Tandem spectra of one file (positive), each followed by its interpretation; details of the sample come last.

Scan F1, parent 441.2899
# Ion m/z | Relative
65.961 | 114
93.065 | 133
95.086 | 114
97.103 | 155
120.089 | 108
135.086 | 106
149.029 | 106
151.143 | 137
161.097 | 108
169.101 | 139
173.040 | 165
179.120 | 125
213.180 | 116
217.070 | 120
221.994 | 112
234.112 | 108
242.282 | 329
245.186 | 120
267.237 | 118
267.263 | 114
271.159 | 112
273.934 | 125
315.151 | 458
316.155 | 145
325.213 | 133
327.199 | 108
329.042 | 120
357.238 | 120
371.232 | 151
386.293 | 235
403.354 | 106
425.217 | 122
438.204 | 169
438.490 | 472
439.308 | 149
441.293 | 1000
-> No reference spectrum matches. No formula scored well. Low-mass fragments fit 97.103 C7H13+, 95.086 C7H11+. tR 9.9 min.

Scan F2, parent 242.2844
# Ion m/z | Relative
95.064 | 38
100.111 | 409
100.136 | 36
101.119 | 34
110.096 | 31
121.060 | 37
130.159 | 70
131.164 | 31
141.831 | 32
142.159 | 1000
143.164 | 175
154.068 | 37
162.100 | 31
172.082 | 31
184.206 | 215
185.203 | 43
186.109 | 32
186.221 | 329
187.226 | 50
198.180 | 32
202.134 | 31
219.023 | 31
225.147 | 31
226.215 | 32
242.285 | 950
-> [M]+ of C16H36N; best candidate, uncertain: Tetrabutylammonium, CCCC[N+](CCCC)(CCCC)CCCC. Likely class: Organonitrogen compounds. Confidence 0.55. tR 14.0 min.
Candidates for C16H36N [M]+, with the chance of each: Tetrabutylammonium, CCCC[N+](CCCC)(CCCC)CCCC 0.55; not listed 0.45
Peaks: 242.285 C16H36N+ (precursor); 186.221 C12H28N+ (loss of C4H8); 184.206 C12H26N+ (loss of C4H10); 142.159 C9H20N+; 130.159 C8H20N+; 100.111 C6H14N+

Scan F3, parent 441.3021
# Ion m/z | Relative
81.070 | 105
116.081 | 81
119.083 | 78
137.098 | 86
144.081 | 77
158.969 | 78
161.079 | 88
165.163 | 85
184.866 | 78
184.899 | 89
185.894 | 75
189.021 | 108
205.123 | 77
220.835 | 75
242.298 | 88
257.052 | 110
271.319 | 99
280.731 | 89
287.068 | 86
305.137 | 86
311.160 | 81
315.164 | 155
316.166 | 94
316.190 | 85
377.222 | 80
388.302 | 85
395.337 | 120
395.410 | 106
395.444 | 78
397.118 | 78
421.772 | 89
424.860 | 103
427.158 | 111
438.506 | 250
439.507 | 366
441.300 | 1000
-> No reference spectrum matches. No formula scored well. Low-mass fragments fit 144.081 C10H10N+, 81.070 C6H9+. tR 9.8 min.

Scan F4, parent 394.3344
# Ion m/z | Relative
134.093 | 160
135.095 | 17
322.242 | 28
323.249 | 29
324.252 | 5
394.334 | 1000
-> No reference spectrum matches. Ranked ion formulas (unconfirmed): C24H44NO3+ 0.08. tR 10.1 min.

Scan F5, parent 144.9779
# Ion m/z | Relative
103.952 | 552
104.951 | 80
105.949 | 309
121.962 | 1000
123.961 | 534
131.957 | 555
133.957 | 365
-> Likely inorganic or metal-containing ion. Confidence 0.80. tR 10.2 min.

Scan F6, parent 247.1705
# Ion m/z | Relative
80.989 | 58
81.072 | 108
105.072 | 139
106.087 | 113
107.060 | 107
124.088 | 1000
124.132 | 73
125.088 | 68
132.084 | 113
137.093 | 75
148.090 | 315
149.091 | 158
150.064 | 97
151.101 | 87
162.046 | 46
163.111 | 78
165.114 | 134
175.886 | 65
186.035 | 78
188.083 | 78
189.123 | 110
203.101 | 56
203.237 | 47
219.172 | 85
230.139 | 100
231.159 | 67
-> Ion formula probably C16H23O2+. Some main peaks are unassigned, so the spectrum may be mixed. tR 9.8 min.

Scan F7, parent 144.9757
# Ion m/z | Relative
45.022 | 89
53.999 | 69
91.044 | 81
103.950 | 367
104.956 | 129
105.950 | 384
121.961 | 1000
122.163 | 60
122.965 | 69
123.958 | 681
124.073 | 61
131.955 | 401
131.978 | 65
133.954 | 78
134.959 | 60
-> Likely inorganic or metal-containing ion. Confidence 0.80. tR 10.7 min.

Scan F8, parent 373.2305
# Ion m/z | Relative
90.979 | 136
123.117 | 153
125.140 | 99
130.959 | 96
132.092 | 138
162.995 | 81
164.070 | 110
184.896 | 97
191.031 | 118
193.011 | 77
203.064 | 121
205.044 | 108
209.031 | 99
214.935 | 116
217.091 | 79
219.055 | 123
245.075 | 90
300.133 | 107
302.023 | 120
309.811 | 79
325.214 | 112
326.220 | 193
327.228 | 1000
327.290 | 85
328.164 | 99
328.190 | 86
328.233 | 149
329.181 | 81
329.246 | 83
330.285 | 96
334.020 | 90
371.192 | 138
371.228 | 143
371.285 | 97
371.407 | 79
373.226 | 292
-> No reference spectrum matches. Ranked ion formulas (unconfirmed): C18H33N2O6+ 0.25. Low-mass fragments fit 123.117 C9H15+. tR 13.0 min.

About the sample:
Acquired on: maXis
Run type: blank
Method: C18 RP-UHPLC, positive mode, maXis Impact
Data set: Breast Milk metabolomics - Solvent Screen
Tags: Breast Milk
